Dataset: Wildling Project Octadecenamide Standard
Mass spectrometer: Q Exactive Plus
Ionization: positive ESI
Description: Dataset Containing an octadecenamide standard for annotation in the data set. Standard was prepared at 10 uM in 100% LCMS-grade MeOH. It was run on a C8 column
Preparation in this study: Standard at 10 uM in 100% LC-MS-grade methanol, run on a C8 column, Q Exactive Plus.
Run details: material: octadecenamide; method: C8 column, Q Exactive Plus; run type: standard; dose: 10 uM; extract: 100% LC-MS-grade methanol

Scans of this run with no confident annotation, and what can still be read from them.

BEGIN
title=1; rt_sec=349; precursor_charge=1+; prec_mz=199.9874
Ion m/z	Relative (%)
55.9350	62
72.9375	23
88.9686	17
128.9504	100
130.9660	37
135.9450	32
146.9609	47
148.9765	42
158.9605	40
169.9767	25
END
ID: Likely inorganic or metal-containing ion.

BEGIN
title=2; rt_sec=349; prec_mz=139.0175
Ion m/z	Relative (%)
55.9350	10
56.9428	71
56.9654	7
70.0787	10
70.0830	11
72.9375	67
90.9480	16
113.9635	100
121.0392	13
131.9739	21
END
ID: Likely inorganic or metal-containing ion.

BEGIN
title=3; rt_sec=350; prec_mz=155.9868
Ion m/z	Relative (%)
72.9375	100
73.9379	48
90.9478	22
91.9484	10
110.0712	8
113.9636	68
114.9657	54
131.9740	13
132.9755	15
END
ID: Likely inorganic or metal-containing ion.

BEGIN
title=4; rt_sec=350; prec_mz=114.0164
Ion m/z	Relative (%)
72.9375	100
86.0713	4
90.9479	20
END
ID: Likely inorganic or metal-containing ion.

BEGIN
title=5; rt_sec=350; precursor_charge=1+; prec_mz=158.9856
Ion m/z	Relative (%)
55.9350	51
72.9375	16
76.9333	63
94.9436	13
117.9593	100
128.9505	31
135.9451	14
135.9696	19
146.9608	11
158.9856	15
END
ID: Likely inorganic or metal-containing ion.

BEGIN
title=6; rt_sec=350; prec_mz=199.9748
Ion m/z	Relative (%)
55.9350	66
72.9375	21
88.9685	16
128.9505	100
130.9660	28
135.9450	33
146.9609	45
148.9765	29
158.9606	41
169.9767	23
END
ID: Likely inorganic or metal-containing ion.

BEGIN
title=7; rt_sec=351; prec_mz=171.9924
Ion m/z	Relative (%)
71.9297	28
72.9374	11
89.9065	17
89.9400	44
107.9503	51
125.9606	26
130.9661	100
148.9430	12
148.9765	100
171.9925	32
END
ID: Likely inorganic or metal-containing ion.

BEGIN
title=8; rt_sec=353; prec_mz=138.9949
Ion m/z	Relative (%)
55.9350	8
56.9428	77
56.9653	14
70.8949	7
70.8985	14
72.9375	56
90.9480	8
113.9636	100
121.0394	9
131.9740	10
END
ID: Likely inorganic or metal-containing ion.

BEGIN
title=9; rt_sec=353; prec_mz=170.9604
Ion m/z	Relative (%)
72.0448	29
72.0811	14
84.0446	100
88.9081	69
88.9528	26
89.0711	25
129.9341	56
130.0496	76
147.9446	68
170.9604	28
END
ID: No annotation.

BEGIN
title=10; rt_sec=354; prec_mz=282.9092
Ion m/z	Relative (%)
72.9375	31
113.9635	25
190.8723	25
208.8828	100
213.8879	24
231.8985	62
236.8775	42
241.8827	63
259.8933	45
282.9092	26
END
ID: Likely inorganic or metal-containing ion.

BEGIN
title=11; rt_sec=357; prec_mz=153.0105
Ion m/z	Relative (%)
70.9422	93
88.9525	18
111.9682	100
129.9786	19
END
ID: Likely inorganic or metal-containing ion.

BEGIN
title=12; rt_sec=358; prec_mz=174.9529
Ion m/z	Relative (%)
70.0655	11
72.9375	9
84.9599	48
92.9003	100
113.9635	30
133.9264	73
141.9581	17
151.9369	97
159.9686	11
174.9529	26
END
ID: Likely inorganic or metal-containing ion.

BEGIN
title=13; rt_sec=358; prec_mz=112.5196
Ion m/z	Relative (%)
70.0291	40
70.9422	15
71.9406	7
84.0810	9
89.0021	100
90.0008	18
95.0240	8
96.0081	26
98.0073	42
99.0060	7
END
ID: Not annotated.

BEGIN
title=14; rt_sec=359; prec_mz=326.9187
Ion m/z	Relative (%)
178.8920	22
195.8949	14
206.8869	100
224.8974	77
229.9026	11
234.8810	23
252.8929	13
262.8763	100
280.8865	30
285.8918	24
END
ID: Likely inorganic or metal-containing ion.

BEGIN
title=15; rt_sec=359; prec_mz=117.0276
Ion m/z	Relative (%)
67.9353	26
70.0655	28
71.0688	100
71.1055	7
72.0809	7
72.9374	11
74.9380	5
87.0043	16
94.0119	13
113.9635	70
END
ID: Unassigned.

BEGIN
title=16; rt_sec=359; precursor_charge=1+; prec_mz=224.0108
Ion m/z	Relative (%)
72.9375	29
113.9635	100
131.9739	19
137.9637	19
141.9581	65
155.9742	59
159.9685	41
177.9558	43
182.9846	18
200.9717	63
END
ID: Likely inorganic or metal-containing ion.

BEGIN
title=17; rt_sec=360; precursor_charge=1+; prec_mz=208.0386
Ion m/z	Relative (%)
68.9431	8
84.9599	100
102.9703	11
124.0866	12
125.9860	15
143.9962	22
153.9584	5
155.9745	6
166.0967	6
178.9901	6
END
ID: Likely inorganic or metal-containing ion.

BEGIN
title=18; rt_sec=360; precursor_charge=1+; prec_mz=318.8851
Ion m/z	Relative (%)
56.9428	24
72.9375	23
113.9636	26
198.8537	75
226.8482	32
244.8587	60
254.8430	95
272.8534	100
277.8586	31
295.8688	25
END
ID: Likely inorganic or metal-containing ion.

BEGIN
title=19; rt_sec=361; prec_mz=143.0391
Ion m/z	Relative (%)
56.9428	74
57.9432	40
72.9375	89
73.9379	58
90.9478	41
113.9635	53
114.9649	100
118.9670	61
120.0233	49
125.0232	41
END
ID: Not annotated.

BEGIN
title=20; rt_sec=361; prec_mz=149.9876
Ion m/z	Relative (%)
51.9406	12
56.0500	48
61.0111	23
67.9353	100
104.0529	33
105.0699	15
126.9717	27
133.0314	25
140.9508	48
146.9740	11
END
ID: Likely inorganic or metal-containing ion. This scan alone may not settle the call.

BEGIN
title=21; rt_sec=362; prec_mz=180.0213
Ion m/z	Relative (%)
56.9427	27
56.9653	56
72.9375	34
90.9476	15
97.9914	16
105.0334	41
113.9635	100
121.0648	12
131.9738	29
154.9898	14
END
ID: Not annotated.

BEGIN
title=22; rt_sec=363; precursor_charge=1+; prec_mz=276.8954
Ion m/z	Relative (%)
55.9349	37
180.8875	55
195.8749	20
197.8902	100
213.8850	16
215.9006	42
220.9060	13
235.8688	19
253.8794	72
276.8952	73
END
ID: Likely inorganic or metal-containing ion.

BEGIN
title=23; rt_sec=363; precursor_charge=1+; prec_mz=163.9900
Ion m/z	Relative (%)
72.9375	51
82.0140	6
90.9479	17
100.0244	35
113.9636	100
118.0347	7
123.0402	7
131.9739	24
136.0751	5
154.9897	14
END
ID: Reads as iron adduct ion (FeC5H6N3+).

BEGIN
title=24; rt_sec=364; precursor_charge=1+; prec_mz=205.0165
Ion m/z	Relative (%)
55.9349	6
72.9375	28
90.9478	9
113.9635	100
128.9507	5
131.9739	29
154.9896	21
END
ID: Likely inorganic or metal-containing ion.

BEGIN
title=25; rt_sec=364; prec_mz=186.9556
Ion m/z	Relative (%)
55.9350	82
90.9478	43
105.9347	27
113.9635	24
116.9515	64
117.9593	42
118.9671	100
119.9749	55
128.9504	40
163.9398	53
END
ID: Likely inorganic or metal-containing ion.

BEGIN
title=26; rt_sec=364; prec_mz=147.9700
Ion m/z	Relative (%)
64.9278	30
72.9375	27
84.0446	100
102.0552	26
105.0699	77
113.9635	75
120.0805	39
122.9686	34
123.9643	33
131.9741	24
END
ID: Neutral losses: C2H5NO2 to 72.9375.

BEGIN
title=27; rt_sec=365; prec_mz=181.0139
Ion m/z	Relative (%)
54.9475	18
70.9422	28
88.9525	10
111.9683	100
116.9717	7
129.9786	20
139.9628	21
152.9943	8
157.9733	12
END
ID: Likely inorganic or metal-containing ion.

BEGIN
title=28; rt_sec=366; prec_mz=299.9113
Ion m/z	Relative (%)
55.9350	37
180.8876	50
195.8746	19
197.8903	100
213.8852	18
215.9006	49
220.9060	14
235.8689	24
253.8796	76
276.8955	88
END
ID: Likely inorganic or metal-containing ion.

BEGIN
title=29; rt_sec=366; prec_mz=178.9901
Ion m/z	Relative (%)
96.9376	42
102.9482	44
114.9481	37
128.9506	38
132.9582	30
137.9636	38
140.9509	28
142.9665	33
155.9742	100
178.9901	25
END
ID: Likely inorganic or metal-containing ion.

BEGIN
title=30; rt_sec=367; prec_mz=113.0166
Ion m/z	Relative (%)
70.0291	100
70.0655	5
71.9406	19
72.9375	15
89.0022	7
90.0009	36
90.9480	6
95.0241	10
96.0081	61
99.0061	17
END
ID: No confident match or formula.
